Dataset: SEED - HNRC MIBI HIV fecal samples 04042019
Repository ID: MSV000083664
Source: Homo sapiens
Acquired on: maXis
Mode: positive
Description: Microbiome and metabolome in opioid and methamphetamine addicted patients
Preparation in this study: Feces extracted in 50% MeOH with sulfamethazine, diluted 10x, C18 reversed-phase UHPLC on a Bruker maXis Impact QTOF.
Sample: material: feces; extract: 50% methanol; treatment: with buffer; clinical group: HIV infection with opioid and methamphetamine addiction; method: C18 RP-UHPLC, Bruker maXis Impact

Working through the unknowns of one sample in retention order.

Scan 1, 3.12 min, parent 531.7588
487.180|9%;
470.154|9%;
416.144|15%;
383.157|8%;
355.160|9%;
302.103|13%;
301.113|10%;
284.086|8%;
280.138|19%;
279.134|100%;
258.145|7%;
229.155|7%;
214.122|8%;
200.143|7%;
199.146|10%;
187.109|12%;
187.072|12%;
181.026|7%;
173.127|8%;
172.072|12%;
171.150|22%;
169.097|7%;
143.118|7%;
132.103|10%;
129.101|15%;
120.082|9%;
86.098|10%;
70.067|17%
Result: Fragments with one fitting formula: 120.082 C8H10N+, 86.098 C5H12N+, 70.067 C4H8N+. Often a marker: 70.067 (proline immonium); isomers are possible.

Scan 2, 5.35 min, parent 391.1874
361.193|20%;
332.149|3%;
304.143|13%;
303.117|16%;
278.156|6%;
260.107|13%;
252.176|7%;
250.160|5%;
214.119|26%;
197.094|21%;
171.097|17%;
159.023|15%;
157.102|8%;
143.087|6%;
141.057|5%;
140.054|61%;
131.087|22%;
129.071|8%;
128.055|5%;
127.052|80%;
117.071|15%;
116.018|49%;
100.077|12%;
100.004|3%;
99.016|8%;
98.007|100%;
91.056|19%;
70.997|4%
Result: Fragments with one fitting formula: 157.102 C12H13+, 131.087 C10H11+, 117.071 C9H9+.

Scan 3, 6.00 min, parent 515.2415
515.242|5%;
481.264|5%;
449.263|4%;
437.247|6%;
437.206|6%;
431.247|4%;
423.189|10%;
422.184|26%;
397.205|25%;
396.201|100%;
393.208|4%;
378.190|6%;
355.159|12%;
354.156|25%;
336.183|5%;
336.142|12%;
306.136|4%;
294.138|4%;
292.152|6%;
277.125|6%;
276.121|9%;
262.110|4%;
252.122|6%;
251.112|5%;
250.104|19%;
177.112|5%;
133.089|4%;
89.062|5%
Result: [M+H]+ of C31H31FN2O4; best candidate, uncertain: CC(C)c1c(C(=O)Nc2ccccc2)c(-c2ccccc2)c(-c2ccc(F)cc2)n1CCC(O)CC(=O)O. Likely class: Pyrroles. Estimated probability 0.69.
Possible structures for C31H31FN2O4 [M+H]+ (probability): 69% CC(C)c1c(C(=O)Nc2ccccc2)c(-c2ccccc2)c(-c2ccc(F)cc2)n1CCC(O)CC(=O)O; 31% other
Peaks: 250.104: C17H13FN+; 252.122: C17H15FN+; 262.110: C14H16NO4+; 276.121: C19H15FN+; 292.152: C20H19FN+; 437.206: C29H26FN2O+ (C2H6O3 lost); 515.242: C31H32FN2O4+ (precursor)

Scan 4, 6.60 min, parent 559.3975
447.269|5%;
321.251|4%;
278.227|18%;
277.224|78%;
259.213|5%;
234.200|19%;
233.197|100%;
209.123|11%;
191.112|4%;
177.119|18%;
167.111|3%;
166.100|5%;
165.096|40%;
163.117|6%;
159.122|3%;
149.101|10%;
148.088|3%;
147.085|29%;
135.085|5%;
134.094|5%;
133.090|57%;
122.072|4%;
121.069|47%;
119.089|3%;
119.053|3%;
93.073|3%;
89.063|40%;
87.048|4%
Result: Ion formula probably C29H55N2O8+. This ion alone may not settle the call.

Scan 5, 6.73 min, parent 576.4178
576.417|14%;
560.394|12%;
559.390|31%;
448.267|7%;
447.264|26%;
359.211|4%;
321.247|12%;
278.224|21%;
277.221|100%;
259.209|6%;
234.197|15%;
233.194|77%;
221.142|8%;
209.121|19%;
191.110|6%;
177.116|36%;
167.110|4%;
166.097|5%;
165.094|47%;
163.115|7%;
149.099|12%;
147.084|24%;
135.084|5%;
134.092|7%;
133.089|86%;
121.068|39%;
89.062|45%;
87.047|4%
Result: Ion formula probably C30H58NO9+. A better scan would help confirm this. Estimated probability 0.90.
Peaks: 191.110: C12H15O2+; 233.194: C16H25O+; 259.209: C18H27O+; 277.221: C18H29O2+; 359.211: C18H31O7+; 447.264: C22H39O9+; 559.390: C30H55O9+ (NH3 lost); 576.417: C30H58NO9+ (precursor)

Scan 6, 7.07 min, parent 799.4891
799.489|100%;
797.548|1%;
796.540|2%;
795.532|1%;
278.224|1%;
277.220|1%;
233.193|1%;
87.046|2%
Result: Likely formula C40H72O14 ([M+Na]+, ion C40H72NaO14+). This ion alone may not settle the call. Estimated probability 0.82.
Peaks: 87.046: C4H7O2+; 233.193: C16H25O+; 277.220: C18H29O2+; 799.489: C40H72NaO14+ (precursor)

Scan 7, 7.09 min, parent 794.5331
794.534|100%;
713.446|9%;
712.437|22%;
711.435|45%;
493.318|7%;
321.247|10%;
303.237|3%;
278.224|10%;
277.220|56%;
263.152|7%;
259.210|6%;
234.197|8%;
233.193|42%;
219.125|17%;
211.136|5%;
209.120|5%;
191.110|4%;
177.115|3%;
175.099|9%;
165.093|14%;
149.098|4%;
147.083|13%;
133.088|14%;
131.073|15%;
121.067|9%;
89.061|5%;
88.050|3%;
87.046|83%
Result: Likely formula C40H72O14 ([M+NH4]+, ion C40H76NO14+). Estimated probability 0.95.
Possible structures for C40H72O14 [M+NH4]+ (probability): 28% CCCCCCCCc1ccc(OCCOCCOCCOCCOCCOCCOCCOCCOCCOCCOCCOCCOC(C)=O)cc1; 8% CC(=O)OCCOCCOCCOCCOCCOCCOCCOCCOCCOCCOCCOCCOc1ccc(C(C)(C)CC(C)(C)C)cc1 (in silico); 64% other
Peaks: 89.061: C4H9O2+; 121.067: C8H9O+; 131.073: C6H11O3+; 147.083: C10H11O+; 149.098: C10H13O+; 165.093: C10H13O2+; 175.099: C8H15O4+; 191.110: C12H15O2+; 209.120: C12H17O3+; 211.136: C12H19O3+; 219.125: C10H19O5+; 233.193: C16H25O+; 263.152: C12H23O6+; 277.220: C18H29O2+; 303.237: C20H31O2+; 321.247: C20H33O3+; 713.446: C38H65O12+ (C2H11NO2 lost); 794.534: C40H76NO14+ (precursor)

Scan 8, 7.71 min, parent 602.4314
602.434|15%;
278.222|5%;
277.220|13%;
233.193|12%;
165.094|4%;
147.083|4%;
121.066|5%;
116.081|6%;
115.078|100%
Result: [M+NH4]+ of C32H56O9; best candidate, uncertain: CCCCCCCCc1ccc(OCCOCCOCCOCCOCCOCCOCCOC(=O)CCC)cc1. Estimated probability 0.61.
Possible structures for C32H56O9 [M+NH4]+ (probability): 61% CCCCCCCCc1ccc(OCCOCCOCCOCCOCCOCCOCCOC(=O)CCC)cc1; 4% C=COCCOCCOCCOCCOCCOCCOCCOCCOc1ccc(CCCCCCCC)cc1; 35% other
Peaks: 115.078: C6H11O2+; 121.066: C8H9O+; 233.193: C16H25O+; 277.220: C18H29O2+; 602.434: C32H60NO9+ (precursor)

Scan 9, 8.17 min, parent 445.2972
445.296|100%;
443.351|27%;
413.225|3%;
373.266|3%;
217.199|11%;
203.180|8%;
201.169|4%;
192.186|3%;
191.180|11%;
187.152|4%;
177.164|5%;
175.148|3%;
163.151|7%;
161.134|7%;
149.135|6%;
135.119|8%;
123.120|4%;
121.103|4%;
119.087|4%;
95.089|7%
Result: Fragments with one fitting formula: 163.151 C12H19+, 161.134 C12H17+, 135.119 C10H15+, 121.103 C9H13+, 119.087 C9H11+.

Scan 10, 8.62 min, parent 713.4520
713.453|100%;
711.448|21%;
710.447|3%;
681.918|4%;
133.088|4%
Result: Ion formula probably C36H66NaO12+. This ion alone may not settle the call.
